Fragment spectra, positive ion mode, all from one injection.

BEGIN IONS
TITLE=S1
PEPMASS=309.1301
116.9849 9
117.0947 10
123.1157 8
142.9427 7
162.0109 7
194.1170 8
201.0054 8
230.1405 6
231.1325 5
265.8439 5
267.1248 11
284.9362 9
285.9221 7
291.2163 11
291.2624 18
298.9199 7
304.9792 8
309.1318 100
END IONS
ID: The ion is C14H22NaO6+. This ion alone may not settle the call. RT = 346 s

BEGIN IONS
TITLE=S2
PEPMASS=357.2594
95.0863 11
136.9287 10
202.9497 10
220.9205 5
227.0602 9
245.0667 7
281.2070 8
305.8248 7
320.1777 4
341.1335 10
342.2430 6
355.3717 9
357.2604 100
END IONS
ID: Ion formula probably C20H37O5+. A better scan would help confirm this. RT = 341 s

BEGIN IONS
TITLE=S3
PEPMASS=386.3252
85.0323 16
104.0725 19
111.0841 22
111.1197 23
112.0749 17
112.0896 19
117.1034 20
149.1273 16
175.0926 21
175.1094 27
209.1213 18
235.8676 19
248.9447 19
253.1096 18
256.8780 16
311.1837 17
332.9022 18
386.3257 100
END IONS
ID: Ion formula probably C22H44NO4+. A better scan would help confirm this. Much of the strong signal is not assigned to this ion. RT = 347 s

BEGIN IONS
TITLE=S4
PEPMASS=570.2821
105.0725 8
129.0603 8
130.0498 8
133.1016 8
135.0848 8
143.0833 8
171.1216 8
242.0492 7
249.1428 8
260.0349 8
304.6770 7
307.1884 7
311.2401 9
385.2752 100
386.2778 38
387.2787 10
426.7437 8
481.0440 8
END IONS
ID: Ion formula probably C28H45NO9P+. RT = 334 s.
Annotated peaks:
- m/z 130.0498 C5H8NO3+
- m/z 133.1016 C10H13+
- m/z 307.1884 C18H27O4+
- m/z 311.2401 C22H31O+

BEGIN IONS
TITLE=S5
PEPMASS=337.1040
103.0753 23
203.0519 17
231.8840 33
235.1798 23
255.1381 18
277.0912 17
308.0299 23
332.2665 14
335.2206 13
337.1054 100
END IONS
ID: Ion formula probably C18H18NaO5+. This ion alone may not settle the call. RT = 359 s

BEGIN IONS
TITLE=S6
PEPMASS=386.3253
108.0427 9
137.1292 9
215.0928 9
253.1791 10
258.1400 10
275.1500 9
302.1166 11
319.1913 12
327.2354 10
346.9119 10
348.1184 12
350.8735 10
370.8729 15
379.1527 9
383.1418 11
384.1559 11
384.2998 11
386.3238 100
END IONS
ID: Ion formula probably C22H44NO4+. A better scan would help confirm this. RT = 344 s

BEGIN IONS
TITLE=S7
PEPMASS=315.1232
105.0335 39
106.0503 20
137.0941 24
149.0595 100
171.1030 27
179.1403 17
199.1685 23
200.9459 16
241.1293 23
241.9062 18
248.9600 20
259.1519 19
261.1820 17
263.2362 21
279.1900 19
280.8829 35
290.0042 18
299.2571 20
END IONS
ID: [M+H]+ of C18H18O5, probably Diethylene glycol dibenzoate, O=C(OCCOCCOC(=O)c1ccccc1)c1ccccc1. Much of the strong signal is not assigned to this ion. RT = 329 s

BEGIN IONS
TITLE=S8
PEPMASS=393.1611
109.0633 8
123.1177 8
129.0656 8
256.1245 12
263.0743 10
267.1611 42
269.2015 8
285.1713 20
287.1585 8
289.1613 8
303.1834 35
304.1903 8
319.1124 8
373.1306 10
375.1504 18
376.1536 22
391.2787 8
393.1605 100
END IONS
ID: Losses from the precursor: H2O to 375.1504. Small ions: 123.1177 C9H15+. RT = 363 s

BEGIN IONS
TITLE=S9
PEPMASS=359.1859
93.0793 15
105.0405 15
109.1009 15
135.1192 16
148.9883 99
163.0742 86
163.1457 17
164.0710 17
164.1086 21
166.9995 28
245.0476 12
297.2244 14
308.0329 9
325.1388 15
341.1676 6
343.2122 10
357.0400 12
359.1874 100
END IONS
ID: Ion formula probably C16H32NaO5S+. This ion alone may not settle the call. RT = 367 s.
Annotated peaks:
- m/z 109.1009 C8H13+
- m/z 148.9883 C2H6NaO4S+
- m/z 245.0476 C8H14NaO5S+
- m/z 359.1874 C16H32NaO5S+ (precursor)

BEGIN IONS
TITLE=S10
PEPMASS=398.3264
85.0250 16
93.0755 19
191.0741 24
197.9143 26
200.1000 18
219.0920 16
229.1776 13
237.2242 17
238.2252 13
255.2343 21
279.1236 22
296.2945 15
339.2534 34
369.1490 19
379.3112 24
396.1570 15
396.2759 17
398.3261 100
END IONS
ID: Ion formula probably C23H44NO4+. RT = 356 s

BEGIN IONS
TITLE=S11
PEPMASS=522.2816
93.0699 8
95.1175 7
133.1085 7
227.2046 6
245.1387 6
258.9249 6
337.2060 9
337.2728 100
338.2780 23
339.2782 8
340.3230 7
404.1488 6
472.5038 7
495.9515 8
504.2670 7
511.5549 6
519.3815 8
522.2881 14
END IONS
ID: Ion formula probably C24H45NO9P+. RT = 334 s.
Annotated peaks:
- m/z 93.0699 C7H9+
- m/z 245.1387 C12H21O5+
- m/z 337.2728 C21H37O3+
- m/z 340.3230 C21H42NO2+
- m/z 504.2670 C24H43NO8P+
- m/z 522.2881 C24H45NO9P+ (precursor)

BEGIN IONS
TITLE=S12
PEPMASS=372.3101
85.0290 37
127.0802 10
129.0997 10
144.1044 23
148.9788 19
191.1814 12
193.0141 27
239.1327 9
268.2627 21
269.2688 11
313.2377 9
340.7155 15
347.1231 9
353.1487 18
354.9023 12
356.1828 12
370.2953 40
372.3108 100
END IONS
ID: Ion formula probably C21H42NO4+. A better scan would help confirm this. RT = 328 s

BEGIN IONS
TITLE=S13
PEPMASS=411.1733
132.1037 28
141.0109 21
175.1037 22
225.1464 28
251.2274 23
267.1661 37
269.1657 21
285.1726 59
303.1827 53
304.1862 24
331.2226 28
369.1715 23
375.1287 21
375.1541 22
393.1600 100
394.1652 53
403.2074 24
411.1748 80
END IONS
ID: Losses from the precursor: H2O to 393.1600, 2 H2O to 375.1541. Small ions: 132.1037 C6H14NO2+. RT = 362 s

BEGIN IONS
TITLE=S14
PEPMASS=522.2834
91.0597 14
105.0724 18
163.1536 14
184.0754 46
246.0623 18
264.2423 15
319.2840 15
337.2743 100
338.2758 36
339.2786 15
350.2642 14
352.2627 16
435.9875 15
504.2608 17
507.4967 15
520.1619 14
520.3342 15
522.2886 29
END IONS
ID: Likely the lipid LPS 18:2 (C24H44NO9P, [M+H]+). A better scan would help confirm this. RT = 338 s.
Annotated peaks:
- m/z 319.2840 C18H39O4+
- m/z 337.2743 C21H37O3+
- m/z 352.2627 C17H39NO4P+
- m/z 522.2886 C24H45NO9P+ (precursor)

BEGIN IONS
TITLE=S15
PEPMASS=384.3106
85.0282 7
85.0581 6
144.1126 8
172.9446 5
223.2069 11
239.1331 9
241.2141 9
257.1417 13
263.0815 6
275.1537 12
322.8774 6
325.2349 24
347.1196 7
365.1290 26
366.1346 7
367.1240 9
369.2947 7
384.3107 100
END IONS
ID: The ion is C22H42NO4+. A better scan would help confirm this. RT = 338 s

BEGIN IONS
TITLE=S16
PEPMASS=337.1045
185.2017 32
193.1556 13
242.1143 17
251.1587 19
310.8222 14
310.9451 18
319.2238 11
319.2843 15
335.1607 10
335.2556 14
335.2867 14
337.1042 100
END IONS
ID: Ion formula probably C18H18NaO5+. This ion alone may not settle the call. RT = 358 s

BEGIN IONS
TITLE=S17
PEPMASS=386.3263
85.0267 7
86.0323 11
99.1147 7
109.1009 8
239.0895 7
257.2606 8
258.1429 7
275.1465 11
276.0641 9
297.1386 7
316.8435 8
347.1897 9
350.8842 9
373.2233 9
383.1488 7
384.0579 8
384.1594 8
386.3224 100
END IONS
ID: Ion formula probably C22H44NO4+. A better scan would help confirm this. RT = 345 s

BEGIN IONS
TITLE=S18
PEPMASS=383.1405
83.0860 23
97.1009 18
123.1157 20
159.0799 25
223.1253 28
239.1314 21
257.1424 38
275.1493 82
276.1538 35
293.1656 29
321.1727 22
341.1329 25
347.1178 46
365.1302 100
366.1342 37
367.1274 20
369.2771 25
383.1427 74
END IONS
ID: Candidate ion formulas, none certain: C19H22F3N2OS+ (80% of fragment height); C21H23N2O3S+ (78% of fragment height). Top candidate: [M+H]+ of C19H21F3N2OS. Under C19H22F3N2OS+: fragment formulas: 365.1302 C19H20F3N2S+, 341.1329 C17H20F3N2S+, 293.1656 C19H21N2O+, 257.1424 C16H18FN2+, 159.0799 C11H11O+, 123.1157 C9H15+, 97.1009 C7H13+, 83.0860 C6H11+. Losses from the precursor: H2O to 365.1302, C2H2O to 341.1329. RT = 335 s

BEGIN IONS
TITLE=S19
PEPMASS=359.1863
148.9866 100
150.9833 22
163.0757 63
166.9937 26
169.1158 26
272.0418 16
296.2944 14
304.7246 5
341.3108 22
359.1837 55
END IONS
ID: Ion formula probably C16H32NaO5S+. This ion alone may not settle the call. RT = 363 s.
Annotated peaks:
- m/z 148.9866 C2H6NaO4S+
- m/z 163.0757 C10H11O2+
- m/z 359.1837 C16H32NaO5S+ (precursor)

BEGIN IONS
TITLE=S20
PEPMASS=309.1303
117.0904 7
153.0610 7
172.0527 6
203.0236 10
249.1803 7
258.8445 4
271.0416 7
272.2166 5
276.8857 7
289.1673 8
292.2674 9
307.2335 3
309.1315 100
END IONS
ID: The ion is C14H22NaO6+. This ion alone may not settle the call. RT = 359 s

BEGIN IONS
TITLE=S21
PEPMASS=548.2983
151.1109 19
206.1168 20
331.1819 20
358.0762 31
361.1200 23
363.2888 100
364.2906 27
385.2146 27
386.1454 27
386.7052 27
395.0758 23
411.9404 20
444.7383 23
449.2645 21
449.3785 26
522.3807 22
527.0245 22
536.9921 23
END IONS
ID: Ion formula probably C26H47NO9P+. A better scan would help confirm this. Much of the strong signal is not assigned to this ion. RT = 347 s

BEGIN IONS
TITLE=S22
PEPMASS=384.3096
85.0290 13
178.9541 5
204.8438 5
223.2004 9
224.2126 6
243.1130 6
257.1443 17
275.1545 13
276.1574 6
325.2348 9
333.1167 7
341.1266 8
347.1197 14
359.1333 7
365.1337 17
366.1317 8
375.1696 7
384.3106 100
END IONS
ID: The ion is C22H42NO4+. A better scan would help confirm this. RT = 339 s

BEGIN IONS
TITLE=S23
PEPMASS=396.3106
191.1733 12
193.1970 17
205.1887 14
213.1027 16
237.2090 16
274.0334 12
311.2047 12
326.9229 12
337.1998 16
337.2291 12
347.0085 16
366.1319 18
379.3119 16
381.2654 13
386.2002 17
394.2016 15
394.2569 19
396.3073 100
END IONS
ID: Ion formula probably C23H42NO4+. A better scan would help confirm this. Much of the strong signal is not assigned to this ion. RT = 338 s

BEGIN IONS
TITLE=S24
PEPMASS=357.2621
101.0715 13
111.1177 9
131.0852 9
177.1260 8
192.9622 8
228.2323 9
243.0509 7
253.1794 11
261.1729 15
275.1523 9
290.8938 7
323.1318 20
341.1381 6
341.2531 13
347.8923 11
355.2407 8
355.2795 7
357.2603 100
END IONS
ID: Ion formula probably C20H37O5+. A better scan would help confirm this. RT = 339 s

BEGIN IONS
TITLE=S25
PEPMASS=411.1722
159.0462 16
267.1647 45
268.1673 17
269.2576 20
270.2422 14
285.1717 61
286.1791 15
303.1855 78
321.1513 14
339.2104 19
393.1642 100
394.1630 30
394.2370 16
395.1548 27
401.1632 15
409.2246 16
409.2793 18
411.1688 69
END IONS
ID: Candidate ion formulas, none certain: C23H27N2O3S+ (63% of fragment height). Losses from the precursor: H2O to 393.1642. RT = 366 s

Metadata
Source: Homo sapiens
Mass spectrometer: maXis
Clinical group: healthy
Time: Week 6
Method: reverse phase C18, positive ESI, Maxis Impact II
Material: skin swab, armpit
Data set: Lululemon clothes study
